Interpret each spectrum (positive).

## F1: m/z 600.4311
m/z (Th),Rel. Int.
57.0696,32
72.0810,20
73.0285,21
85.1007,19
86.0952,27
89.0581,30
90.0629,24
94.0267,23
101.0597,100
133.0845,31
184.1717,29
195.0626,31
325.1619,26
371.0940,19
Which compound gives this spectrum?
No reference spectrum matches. No formula scored well. Low-mass fragments fit 101.0597 C5H9O2+, 85.1007 C6H13+, 73.0285 C3H5O2+, 72.0810 C4H10N+, 57.0696 C4H9+. tR 1.5 min.

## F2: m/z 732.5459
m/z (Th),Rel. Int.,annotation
59.0490,100,C3H7O+
101.0958,8,C6H13O+
117.0910,77,C6H13O2+
173.1185,7,
175.1314,30,
176.1347,14,
184.0730,12,
217.1809,6,C12H25O3+
233.1733,17,C12H25O4+
291.2146,5,
309.2238,5,
609.8427,6,
715.5132,13,
732.5500,28,C36H78NO13+ (precursor)
Which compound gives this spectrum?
Best ion formula, uncertain: C36H78NO13+. This scan alone may not settle the call. tR 1.5 min.
Chance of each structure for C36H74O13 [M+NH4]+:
  PPG (12), CC(O)COC(C)COC(C)COC(C)COC(C)COC(C)COC(C)COC(C)COC(C)COC(C)COC(C)COC(C)CO (0.15)
  none of these (0.85)

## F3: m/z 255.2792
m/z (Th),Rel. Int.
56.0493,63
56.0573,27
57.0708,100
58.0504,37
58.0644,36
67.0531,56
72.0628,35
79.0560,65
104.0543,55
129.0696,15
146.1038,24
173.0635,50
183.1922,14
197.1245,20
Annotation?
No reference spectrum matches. No formula scored well. Low-mass fragments fit 58.0644 C3H8N+, 56.0493 C3H6N+. tR 1.5 min.

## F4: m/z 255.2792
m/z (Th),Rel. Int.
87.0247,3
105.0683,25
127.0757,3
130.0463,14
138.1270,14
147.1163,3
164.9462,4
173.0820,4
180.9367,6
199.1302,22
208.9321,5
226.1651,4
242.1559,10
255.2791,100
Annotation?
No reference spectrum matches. No formula scored well. tR 1.5 min.

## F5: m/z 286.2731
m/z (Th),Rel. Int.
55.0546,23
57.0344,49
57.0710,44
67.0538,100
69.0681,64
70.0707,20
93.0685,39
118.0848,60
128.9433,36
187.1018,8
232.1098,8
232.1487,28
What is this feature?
Composition C17H36NO2+; not identified further. tR 1.4 min.

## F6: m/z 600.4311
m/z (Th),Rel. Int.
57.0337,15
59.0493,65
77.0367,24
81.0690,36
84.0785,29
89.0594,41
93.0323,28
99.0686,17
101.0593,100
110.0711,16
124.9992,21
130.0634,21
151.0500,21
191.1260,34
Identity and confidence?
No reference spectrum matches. No formula scored well. Low-mass fragments fit 110.0711 C5H8N3+, 89.0594 C4H9O2+, 81.0690 C6H9+, 59.0493 C3H7O+, 57.0337 C3H5O+. tR 1.5 min.

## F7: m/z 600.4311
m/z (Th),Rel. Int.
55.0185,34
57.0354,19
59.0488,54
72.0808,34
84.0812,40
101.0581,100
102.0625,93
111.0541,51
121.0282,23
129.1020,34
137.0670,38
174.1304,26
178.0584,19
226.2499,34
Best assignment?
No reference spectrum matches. No formula scored well. Low-mass fragments fit 84.0812 C5H10N+, 72.0808 C4H10N+, 59.0488 C3H7O+, 55.0185 C3H3O+. tR 1.5 min.

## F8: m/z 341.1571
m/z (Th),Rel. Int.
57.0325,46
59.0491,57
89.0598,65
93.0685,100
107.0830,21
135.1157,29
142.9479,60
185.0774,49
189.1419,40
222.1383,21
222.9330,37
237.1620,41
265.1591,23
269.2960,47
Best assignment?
Composition C15H26NaO7+; not identified further. This ion alone may not settle the call. tR 1.5 min.

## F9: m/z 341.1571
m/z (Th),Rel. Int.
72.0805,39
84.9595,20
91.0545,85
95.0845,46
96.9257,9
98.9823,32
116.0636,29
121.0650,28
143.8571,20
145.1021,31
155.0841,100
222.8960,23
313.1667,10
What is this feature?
Composition C15H26NaO7+; not identified further. This ion alone may not settle the call. tR 1.5 min.

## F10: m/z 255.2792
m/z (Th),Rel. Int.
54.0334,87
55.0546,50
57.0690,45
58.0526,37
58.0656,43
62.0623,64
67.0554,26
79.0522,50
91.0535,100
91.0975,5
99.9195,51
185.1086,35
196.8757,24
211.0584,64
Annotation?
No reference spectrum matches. No formula scored well. Low-mass fragments fit 58.0656 C3H8N+, 57.0690 C4H9+, 55.0546 C4H7+, 54.0334 C3H4N+. tR 1.5 min.

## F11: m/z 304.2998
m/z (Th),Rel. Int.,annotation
55.9349,11,
58.0654,80,C3H8N+
65.0413,30,
68.0546,5,
91.0535,100,C7H7+
124.9978,18,
144.0902,30,
226.0739,31,
What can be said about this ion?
Composition C21H38N+; not identified further. Likely class: Benzene and substituted derivatives. This scan alone may not settle the call. tR 1.5 min.

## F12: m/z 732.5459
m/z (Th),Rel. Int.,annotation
59.0495,100,C3H7O+
60.0529,6,
71.0839,9,
72.0806,11,
73.0777,7,
84.0796,22,
86.0951,14,
89.0589,9,C4H9O2+
129.0996,7,
157.0766,10,
166.0605,7,
213.1081,9,
237.0652,6,
372.2061,6,
Identity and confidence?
Best ion formula, uncertain: C36H78NO13+. Likely class: Organooxygen compounds. tR 1.6 min.
Chance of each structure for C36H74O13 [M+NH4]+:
  PPG (12), CC(O)COC(C)COC(C)COC(C)COC(C)COC(C)COC(C)COC(C)COC(C)COC(C)COC(C)COC(C)CO (0.21)
  none of these (0.79)

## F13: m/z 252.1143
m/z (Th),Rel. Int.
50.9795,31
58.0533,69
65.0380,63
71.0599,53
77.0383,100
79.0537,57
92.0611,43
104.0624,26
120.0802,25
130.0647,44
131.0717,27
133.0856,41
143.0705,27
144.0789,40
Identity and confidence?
Best ion formula, uncertain: C13H19NO2P+. This scan alone may not settle the call. tR 1.6 min.

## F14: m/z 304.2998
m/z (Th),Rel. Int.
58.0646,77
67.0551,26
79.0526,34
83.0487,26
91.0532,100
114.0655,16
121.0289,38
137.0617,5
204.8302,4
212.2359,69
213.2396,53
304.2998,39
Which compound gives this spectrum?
Composition C21H38N+; not identified further. This scan alone may not settle the call. tR 1.4 min.

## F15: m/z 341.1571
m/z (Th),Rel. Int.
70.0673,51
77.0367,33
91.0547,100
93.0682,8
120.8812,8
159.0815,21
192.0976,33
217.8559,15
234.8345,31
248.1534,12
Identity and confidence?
Composition C15H26NaO7+; not identified further. This ion alone may not settle the call. tR 1.5 min.

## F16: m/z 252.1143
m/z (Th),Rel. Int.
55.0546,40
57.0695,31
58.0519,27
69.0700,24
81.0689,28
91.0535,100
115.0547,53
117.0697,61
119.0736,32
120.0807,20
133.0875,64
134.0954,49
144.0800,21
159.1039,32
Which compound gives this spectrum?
Best ion formula, uncertain: C13H19NO2P+. This scan alone may not settle the call. tR 1.6 min.

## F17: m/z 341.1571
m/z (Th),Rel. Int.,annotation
59.0487,13,C3H7O+
79.0525,10,
89.0598,25,C4H9O2+
121.0618,14,C6H10NaO+
133.0846,9,
149.0966,9,C10H13O+
211.0195,8,
214.9194,7,
239.0877,7,C10H16NaO5+
239.1448,7,
267.1185,13,
285.0938,24,C11H18NaO7+ (loss of C4H8)
286.0996,7,
341.1569,100,C15H26NaO7+ (precursor)
Identity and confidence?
Best ion formula, uncertain: C15H26NaO7+. tR 1.5 min.

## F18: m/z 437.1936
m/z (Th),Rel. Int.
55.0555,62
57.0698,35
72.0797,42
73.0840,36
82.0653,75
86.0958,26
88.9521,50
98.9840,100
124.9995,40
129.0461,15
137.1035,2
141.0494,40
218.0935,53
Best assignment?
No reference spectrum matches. No formula scored well. Low-mass fragments fit 86.0958 C5H12N+, 82.0653 C5H8N+, 57.0698 C4H9+. tR 1.4 min.

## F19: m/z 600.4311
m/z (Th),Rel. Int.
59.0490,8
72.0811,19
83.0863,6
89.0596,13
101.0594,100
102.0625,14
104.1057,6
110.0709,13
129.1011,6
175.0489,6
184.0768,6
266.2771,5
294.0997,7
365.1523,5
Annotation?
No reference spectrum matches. No formula scored well. Low-mass fragments fit 110.0709 C5H8N3+, 89.0596 C4H9O2+, 83.0863 C6H11+, 72.0811 C4H10N+, 59.0490 C3H7O+. tR 1.4 min.

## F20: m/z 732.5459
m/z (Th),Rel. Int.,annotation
55.0543,5,C4H7+
57.0334,13,C3H5O+
59.0494,100,C3H7O+
60.0523,5,
72.0792,9,
84.0816,13,
86.0960,15,
89.0601,6,C4H9O2+
100.0748,5,
112.0820,5,
112.1126,5,
129.1014,4,
213.0911,4,C14H13O2+
267.1592,5,C15H23O4+
Which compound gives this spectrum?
Best ion formula, uncertain: C36H78NO13+. Likely class: Organooxygen compounds. tR 1.5 min.
Chance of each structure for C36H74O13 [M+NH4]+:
  PPG (12), CC(O)COC(C)COC(C)COC(C)COC(C)COC(C)COC(C)COC(C)COC(C)COC(C)COC(C)COC(C)CO (0.31)
  none of these (0.69)

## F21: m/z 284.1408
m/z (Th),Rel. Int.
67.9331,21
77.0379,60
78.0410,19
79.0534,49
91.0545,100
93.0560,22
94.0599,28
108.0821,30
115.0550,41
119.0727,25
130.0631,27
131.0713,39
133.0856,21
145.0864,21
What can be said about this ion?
[M+H]+ of C15H22ClNO2; best candidate, uncertain: Metolachlor, CCc1cccc(C)c1N(C(=O)CCl)C(C)COC. tR 1.6 min.

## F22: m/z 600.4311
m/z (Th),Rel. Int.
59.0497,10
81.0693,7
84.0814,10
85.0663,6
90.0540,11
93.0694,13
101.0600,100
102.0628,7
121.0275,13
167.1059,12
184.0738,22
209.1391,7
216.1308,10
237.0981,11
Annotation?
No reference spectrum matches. No formula scored well. Low-mass fragments fit 101.0600 C5H9O2+, 93.0694 C7H9+, 90.0540 C3H8NO2+, 84.0814 C5H10N+, 81.0693 C6H9+, 59.0497 C3H7O+. tR 1.5 min.

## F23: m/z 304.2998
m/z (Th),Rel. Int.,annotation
55.0547,8,C4H7+
58.0649,28,C3H8N+
84.9580,13,
91.0545,100,C7H7+
92.0591,13,
100.9473,7,
109.0641,13,
121.0267,17,
143.8551,8,
172.1963,8,
212.2404,10,
What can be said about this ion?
Composition C21H38N+; not identified further. Likely class: Benzene and substituted derivatives. This scan alone may not settle the call. tR 1.4 min.

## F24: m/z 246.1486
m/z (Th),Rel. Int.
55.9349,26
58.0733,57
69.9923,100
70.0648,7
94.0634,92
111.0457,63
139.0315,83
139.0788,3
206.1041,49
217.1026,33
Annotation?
Best ion formula, uncertain: C15H20NO2+. This scan alone may not settle the call. Much of the strong signal is not assigned to this ion. tR 1.4 min.

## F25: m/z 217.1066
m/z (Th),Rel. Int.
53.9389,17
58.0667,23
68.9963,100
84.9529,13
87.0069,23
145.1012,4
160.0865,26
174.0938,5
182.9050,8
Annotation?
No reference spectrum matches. No formula scored well. Low-mass fragments fit 160.0865 C9H10N3+, 87.0069 C3H3O3+. tR 1.5 min.

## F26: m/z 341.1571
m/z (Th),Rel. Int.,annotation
72.0479,5,
149.0966,3,C10H13O+
205.0850,11,C12H13O3+
210.1378,6,
225.0723,19,C9H14NaO5+
228.1614,4,
240.2267,3,
252.1214,4,
253.8879,8,
281.8469,2,
285.0944,10,C11H18NaO7+ (loss of C4H8)
294.8814,7,
313.2494,10,
341.1566,100,C15H26NaO7+ (precursor)
Identity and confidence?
C15H26NaO7+; most likely C15H26O7 as [M+Na]+. No structure assigned. This ion alone may not settle the call. tR 1.6 min.

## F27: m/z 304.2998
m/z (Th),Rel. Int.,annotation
58.0649,36,C3H8N+
59.0698,9,
65.0387,35,C5H5+
67.0555,3,
77.0367,4,
80.0488,20,C5H6N+
91.0536,100,C7H7+
92.0559,9,
159.0930,5,
165.0712,2,
Which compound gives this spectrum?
[M]+ of C21H38N; probably Benzododecinium, CCCCCCCCCCCC[N+](C)(C)Cc1ccccc1 or a near isomer. Likely class: Benzene and substituted derivatives. tR 1.4 min.
Chance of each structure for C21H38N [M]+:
  Benzododecinium, CCCCCCCCCCCC[N+](C)(C)Cc1ccccc1 (0.88)
  none of these (0.12)

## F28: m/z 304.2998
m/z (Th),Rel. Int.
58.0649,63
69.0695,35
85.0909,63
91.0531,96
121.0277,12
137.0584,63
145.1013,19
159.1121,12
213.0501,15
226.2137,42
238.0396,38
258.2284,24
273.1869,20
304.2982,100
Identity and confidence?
Composition C21H38N+; not identified further. tR 1.5 min.

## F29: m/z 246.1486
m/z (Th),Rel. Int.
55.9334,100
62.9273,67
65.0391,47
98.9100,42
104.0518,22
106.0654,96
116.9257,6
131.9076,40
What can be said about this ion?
Best ion formula, uncertain: C15H20NO2+. Much of the strong signal is not assigned to this ion. tR 1.4 min.

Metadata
Species: Tunicata
Instrument: 6545 Q-TOF LC/MS
Preparation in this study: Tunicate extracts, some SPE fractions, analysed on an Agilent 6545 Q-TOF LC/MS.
Method: Agilent 6545 Q-TOF LC/MS
Material: tunicate
Study: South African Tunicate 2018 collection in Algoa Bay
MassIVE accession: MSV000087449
